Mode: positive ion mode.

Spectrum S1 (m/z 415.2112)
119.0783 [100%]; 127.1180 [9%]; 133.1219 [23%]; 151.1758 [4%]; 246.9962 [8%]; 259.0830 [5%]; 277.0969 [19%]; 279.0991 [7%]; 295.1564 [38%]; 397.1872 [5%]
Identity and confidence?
Ion formula probably C24H31O6+. Another ion of the same compound would help confirm this. Much of the strong signal is not assigned to this ion. Eluted at 40.5 min. Energy setting: 35.

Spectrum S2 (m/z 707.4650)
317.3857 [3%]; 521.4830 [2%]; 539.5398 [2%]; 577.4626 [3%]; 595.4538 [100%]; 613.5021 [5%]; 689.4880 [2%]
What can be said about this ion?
Ion formula probably C38H69NaO8P+. Another ion of the same compound would help confirm this. Eluted at 41.7 min. Energy setting: 35.

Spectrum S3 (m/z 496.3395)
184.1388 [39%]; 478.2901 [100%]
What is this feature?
Ion formula probably C24H51NO7P+. This scan alone may not settle the call. Much of the strong signal is not assigned to this ion. Eluted at 41.8 min. Energy setting: 35.

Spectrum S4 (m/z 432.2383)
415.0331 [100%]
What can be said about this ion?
Ion formula probably C24H34NO6+. This scan alone may not settle the call. Much of the strong signal is not assigned to this ion. Eluted at 40.5 min. Energy setting: 35.

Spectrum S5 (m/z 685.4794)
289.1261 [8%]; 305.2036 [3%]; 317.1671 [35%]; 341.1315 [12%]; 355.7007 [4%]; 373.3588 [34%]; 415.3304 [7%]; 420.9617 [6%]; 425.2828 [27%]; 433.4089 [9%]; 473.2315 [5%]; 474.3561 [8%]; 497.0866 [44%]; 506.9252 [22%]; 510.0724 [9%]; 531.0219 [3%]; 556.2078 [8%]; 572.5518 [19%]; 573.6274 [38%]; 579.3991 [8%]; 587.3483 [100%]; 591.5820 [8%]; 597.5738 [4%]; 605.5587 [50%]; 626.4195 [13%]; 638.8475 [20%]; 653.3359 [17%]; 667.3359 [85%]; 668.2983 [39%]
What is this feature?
Ion formula probably C38H70O8P+. This scan alone may not settle the call. Much of the strong signal is not assigned to this ion. Eluted at 41.6 min. Energy setting: 35.

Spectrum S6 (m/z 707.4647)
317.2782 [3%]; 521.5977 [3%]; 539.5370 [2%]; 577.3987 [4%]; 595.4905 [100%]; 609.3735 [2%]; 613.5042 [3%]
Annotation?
Ion formula probably C40H68O8P+. This scan alone may not settle the call. Eluted at 37.8 min. Energy setting: 35.

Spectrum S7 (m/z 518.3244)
184.0288 [34%]; 500.3126 [100%] <C26H47NO6P+ (H2O lost)>
Which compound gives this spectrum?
Ion formula probably C26H49NO7P+. This scan alone may not settle the call. Confidence 0.69. Eluted at 37.5 min. Energy setting: 35.

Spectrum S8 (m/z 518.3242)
184.1812 [37%]; 500.3146 [100%] <C26H47NO6P+ (H2O lost)>
What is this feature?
Ion formula probably C26H49NO7P+. This scan alone may not settle the call. Confidence 0.69. Eluted at 37.6 min. Energy setting: 35.

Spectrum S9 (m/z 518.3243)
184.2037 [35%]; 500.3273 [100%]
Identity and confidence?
Ion formula probably C26H49NO7P+. This scan alone may not settle the call. Much of the strong signal is not assigned to this ion. Eluted at 37.6 min. Energy setting: 35.

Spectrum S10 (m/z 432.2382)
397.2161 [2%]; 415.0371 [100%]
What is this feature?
Ion formula probably C24H34NO6+. This scan alone may not settle the call. Much of the strong signal is not assigned to this ion. Eluted at 40.4 min. Energy setting: 35.

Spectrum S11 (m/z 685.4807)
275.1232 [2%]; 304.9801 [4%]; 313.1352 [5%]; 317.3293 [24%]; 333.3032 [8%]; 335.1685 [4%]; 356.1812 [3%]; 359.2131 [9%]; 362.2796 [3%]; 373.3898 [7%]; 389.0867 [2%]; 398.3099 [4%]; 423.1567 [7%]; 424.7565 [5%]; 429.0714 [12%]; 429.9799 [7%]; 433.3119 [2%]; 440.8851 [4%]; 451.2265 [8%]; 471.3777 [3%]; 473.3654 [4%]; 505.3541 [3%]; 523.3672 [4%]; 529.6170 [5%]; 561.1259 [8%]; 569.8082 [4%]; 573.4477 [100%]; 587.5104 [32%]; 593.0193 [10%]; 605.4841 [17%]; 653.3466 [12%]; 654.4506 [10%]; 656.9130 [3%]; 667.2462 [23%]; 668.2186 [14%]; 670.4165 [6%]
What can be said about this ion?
A weak lead: PA 35:3, C38H69O8P, [M+H]+. Much of the strong signal is not assigned to this ion. Eluted at 40.1 min. Energy setting: 35.

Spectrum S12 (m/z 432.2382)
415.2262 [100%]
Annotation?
Ion formula probably C24H34NO6+. This scan alone may not settle the call. Much of the strong signal is not assigned to this ion. Eluted at 40.5 min. Energy setting: 35.

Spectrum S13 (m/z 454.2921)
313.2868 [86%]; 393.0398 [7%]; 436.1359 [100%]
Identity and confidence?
Ion formula probably C21H45NO7P+. This scan alone may not settle the call. Much of the strong signal is not assigned to this ion. Eluted at 41.3 min. Energy setting: 35.

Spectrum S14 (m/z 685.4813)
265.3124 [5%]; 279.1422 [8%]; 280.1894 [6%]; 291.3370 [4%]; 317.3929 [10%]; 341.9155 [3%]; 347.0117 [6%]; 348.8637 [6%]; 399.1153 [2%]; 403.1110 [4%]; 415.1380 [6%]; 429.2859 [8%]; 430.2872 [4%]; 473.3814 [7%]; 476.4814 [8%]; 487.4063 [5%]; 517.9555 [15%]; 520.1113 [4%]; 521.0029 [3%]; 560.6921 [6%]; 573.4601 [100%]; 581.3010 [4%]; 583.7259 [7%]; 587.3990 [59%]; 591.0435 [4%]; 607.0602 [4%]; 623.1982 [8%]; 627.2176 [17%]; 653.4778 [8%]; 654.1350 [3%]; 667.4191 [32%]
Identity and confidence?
Ion formula probably C38H70O8P+. This scan alone may not settle the call. Much of the strong signal is not assigned to this ion. Eluted at 39.5 min. Energy setting: 35.

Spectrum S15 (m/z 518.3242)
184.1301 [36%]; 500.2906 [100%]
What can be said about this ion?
Ion formula probably C26H49NO7P+. This scan alone may not settle the call. Confidence 0.69. Eluted at 37.5 min. Energy setting: 35.

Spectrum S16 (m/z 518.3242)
184.0946 [41%]; 500.3161 [100%] <C26H47NO6P+ (H2O lost)>
Which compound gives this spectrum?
Ion formula probably C26H49NO7P+. This scan alone may not settle the call. Confidence 0.69. Eluted at 37.6 min. Energy setting: 35.

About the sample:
Organism listed for the study: Brassica oleracea var. capitata
Acquired on: LTQ-FT (Thermo Fisher Scientific)
Sample: tissue: leaf; cultivar: Kinkei201gou; organism: Brassica oleracea var. capitata
Project: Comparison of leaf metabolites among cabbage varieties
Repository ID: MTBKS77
